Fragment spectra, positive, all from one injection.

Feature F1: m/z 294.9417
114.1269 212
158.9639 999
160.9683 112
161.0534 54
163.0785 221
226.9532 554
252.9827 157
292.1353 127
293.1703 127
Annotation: Likely inorganic or metal-containing ion. RT = 853 s

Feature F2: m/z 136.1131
91.0574 12
91.0771 11
93.0665 12
94.0725 15
103.0598 16
106.0645 53 C7H8N+
107.0729 20
108.0713 13
110.0541 13
117.0539 13
118.0646 26
120.0819 138
121.0885 452 C8H11N+•
121.1238 12
121.1589 13
122.0917 31
122.9685 12
123.9281 15
124.0786 12
134.0755 14
134.0975 113
136.1115 999 C9H14N+ precursor
Annotation: Ion formula C9H14N+; adduct and structure open. Likely class: Pyridines and derivatives. A better scan would help confirm this. RT = 818 s

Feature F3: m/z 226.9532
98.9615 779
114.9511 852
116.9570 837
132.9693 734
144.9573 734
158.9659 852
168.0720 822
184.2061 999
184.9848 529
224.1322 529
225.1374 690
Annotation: Likely inorganic or metal-containing ion. RT = 773 s

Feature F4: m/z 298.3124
116.1084 92
130.1207 68
135.0035 57
179.0885 79
184.8875 80
252.8656 46
255.2256 46
256.2615 999 C16H34NO+
257.2658 331
258.2730 55
259.2762 37
275.2626 50
283.2107 83
284.1344 63
298.3089 152 C19H40NO+ precursor
Annotation: Ion formula probably C19H40NO+. A better scan would help confirm this. RT = 765 s.
Possible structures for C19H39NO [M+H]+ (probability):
- Hexadecanoic acid propylamide, CCCCCCCCCCCCCCCC(=O)NCCC (0.10)
- not listed (0.90)

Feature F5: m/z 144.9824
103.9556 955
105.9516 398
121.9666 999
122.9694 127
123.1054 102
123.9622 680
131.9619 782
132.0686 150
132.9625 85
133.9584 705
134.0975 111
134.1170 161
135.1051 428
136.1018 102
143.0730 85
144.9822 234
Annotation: Likely inorganic or metal-containing ion. RT = 805 s

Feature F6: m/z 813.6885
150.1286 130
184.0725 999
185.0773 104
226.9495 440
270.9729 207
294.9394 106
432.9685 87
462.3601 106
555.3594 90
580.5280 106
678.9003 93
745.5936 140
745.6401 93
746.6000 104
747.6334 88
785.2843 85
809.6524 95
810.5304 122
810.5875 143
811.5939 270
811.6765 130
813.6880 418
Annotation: Tentatively the lipid SM 42:2;O2 (C47H93N2O6P, [M+H]+). RT = 871 s

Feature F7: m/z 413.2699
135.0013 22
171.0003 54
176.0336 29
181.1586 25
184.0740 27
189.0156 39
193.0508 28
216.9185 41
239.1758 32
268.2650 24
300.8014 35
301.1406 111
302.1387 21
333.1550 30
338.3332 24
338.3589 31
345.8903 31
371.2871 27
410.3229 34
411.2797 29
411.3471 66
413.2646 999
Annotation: Tentatively Diisooctyl phthalate, CC(C)CCCCCOC(=O)c1ccccc1C(=O)OCCCCCC(C)C or a related isomer (C24H38O4, [M+Na]+). RT = 797 s

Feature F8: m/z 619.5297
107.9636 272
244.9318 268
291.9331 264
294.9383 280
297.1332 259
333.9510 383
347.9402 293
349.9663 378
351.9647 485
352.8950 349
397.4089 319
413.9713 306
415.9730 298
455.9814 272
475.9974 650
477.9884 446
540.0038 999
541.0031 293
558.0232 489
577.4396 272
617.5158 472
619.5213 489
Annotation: Likely inorganic or metal-containing ion. RT = 846 s

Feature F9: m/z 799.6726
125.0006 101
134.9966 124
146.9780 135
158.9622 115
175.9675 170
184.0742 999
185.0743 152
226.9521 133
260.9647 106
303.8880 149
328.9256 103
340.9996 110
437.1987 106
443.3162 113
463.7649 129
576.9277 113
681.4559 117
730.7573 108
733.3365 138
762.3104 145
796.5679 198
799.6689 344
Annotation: Likely the lipid SM 41:2;O2 (C46H91N2O6P, [M+H]+). RT = 760 s

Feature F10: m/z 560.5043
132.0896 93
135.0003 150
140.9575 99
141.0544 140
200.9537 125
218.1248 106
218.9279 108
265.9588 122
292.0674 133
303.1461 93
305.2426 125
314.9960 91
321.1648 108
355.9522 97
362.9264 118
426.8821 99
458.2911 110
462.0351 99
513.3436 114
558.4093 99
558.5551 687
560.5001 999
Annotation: Ion formula C34H67NNaO3+; adduct and structure open. Another ion of the same compound would help confirm this. RT = 825 s

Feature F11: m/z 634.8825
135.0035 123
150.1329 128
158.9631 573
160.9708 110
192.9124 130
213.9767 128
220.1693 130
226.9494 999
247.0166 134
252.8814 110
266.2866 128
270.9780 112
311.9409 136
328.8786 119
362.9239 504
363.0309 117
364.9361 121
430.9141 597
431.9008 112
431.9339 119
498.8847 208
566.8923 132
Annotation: Likely inorganic or metal-containing ion. RT = 869 s

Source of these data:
Sample origin: Actinomyces naeslundii
Instrument: maXis
Medium: SHI medium
Time: 5 h
Material: bacterial culture extract
Data set: Actinomyces naeslundi oral isolate
Tags: oral bacteria lcms
MassIVE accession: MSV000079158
